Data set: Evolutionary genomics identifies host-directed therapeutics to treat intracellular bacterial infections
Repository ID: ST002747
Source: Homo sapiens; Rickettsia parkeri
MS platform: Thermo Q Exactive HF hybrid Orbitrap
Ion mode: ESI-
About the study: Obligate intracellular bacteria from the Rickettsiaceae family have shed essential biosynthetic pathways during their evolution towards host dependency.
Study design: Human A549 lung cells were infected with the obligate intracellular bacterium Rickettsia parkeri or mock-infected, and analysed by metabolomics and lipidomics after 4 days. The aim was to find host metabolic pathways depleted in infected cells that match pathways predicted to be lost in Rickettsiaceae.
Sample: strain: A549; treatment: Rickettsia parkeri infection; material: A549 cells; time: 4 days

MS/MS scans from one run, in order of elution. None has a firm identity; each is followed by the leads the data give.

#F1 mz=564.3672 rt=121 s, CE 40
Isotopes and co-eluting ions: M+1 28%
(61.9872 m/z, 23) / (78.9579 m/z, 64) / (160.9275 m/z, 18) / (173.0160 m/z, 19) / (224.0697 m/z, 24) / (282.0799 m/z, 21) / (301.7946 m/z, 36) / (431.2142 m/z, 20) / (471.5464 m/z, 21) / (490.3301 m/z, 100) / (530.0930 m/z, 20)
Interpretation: Tentative composition C28H55NO8P-.

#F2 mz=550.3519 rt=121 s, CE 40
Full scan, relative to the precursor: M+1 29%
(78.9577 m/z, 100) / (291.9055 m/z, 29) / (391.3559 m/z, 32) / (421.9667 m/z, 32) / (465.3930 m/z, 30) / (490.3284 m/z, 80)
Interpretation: Tentative composition C27H53NO8P-.

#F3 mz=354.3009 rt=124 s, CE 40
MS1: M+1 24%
(88.0393 m/z, 41) <C3H6NO2-> / (107.0697 m/z, 15) / (282.2805 m/z, 31) <C18H36NO- (loss of C3H4O2)> / (301.8044 m/z, 28) / (339.8673 m/z, 15) / (354.3015 m/z, 100) <C21H40NO3- precursor>
Interpretation: Tentative composition C21H40NO3-. A better scan would help confirm this.
Structure candidates for C21H41NO3 [M-H]-, most likely first: 0.30 N-Stearoyl alanine, CCCCCCCCCCCCCCCCCC(=O)NC(C)C(=O)O | 0.13 3-(octadecanoylamino)propanoic acid, CCCCCCCCCCCCCCCCCC(=O)NCCC(=O)O | 0.57 not listed

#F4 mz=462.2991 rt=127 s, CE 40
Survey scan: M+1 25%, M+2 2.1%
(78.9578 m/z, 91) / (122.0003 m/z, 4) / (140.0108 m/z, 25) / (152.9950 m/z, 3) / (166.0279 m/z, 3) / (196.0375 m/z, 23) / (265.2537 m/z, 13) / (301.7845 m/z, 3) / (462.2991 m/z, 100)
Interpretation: The ion is C23H45NO6P-.

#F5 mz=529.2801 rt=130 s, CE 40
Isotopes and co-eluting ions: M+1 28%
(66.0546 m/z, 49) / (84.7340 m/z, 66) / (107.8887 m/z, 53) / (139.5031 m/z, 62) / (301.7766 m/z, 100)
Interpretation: Tentative composition C30H41O8-. A better scan would help confirm this. Much of the strong signal is not assigned to this ion.

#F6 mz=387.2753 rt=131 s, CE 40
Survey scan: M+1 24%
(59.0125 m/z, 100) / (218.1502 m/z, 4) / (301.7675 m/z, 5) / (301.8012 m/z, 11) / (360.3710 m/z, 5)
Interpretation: Tentative composition C21H39O6-. A better scan would help confirm this.

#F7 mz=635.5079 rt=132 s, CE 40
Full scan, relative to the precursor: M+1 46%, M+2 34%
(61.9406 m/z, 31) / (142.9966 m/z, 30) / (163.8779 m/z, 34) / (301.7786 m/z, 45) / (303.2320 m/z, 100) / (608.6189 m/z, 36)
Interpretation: Likely inorganic or metal-containing ion.

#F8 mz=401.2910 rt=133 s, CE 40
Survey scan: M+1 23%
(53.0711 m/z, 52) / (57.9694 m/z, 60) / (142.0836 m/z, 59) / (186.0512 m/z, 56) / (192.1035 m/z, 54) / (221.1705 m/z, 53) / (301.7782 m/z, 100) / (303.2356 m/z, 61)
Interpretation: Tentative composition C22H41O6-. Much of the strong signal is not assigned to this ion.

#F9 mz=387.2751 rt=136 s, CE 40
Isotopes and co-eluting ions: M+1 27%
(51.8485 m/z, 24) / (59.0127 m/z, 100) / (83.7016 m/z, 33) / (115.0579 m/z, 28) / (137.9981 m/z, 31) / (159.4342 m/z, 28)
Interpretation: Tentative composition C21H39O6-. A better scan would help confirm this. Much of the strong signal is not assigned to this ion.

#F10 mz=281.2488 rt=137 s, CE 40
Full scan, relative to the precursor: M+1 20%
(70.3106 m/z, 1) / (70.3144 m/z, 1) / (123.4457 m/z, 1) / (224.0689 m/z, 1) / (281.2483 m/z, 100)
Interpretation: Tentative composition C18H33O2-. A better scan would help confirm this.

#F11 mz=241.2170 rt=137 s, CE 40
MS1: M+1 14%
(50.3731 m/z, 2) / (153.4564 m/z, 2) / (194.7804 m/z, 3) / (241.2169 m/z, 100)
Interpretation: Tentative composition C15H29O2-. A better scan would help confirm this.

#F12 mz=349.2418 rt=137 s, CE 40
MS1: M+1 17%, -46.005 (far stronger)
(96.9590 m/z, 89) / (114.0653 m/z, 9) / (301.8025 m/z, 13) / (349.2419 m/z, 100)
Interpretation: Tentative composition C18H37O4S-.

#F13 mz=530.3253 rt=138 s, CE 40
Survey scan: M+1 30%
(85.9718 m/z, 13) / (99.0371 m/z, 12) / (209.9022 m/z, 12) / (219.7725 m/z, 13) / (333.2804 m/z, 100) <C22H37O2-> / (371.9293 m/z, 14) / (455.8095 m/z, 14) / (530.3318 m/z, 17)
Interpretation: Tentatively the lipid LPE 22:3 (C27H50NO7P, [M-H]-).

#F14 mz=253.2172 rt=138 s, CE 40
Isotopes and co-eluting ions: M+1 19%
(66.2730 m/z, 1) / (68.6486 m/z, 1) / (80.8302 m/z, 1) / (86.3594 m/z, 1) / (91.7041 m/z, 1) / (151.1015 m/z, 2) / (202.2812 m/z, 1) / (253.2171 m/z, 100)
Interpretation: Tentative composition C16H29O2-. A better scan would help confirm this.

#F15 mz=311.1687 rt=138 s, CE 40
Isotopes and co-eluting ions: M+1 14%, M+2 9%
(65.6689 m/z, 5) / (119.4987 m/z, 6) / (146.5558 m/z, 5) / (170.3811 m/z, 6) / (183.0113 m/z, 43) <C8H7O3S-> / (208.5285 m/z, 5) / (311.1690 m/z, 100) <C17H27O3S- precursor>
Interpretation: Ion C17H27O3S-, likely [M-H]- of C17H28O3S; structure open. Class: Benzene and substituted derivatives. A better scan would help confirm this.
Structure candidates for C17H28O3S [M-H]-, most likely first: 0.12 4-undecan-3-ylbenzenesulfonic acid, CCCCCCCCC(CC)c1ccc(S(=O)(=O)O)cc1 | 0.10 4-undecan-6-ylbenzenesulfonic acid, CCCCCC(CCCCC)c1ccc(S(=O)(=O)O)cc1 | 0.06 C11-LAS, CCCCCCC(CCCC)c1ccc(S(=O)(=O)O)cc1 | 0.06 4-undecan-2-ylbenzenesulfonic acid, CCCCCCCCCC(C)c1ccc(S(=O)(=O)O)cc1 | 0.66 not listed

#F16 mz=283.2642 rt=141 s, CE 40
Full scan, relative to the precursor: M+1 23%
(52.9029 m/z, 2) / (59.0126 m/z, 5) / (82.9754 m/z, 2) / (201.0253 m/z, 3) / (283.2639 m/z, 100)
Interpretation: Tentative composition C18H35O2-.

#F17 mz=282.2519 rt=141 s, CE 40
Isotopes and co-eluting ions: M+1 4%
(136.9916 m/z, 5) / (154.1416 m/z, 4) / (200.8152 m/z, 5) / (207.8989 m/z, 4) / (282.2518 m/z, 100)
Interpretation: Tentative composition C18H33O2-. What was isolated is the M+1 isotope of that ion.

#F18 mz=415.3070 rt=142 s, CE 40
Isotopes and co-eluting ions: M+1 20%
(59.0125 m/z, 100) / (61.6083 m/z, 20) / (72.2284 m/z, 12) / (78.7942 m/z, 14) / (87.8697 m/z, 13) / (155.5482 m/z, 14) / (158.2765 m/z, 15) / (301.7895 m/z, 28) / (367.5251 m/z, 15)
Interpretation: Tentative composition C23H43O6-. Much of the strong signal is not assigned to this ion.

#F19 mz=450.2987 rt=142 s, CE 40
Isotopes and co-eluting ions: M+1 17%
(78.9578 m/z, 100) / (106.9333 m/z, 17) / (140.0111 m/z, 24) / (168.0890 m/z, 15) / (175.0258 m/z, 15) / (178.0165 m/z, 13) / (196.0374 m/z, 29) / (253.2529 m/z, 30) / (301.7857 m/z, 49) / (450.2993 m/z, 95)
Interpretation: The ion is C22H45NO6P-. A better scan would help confirm this.
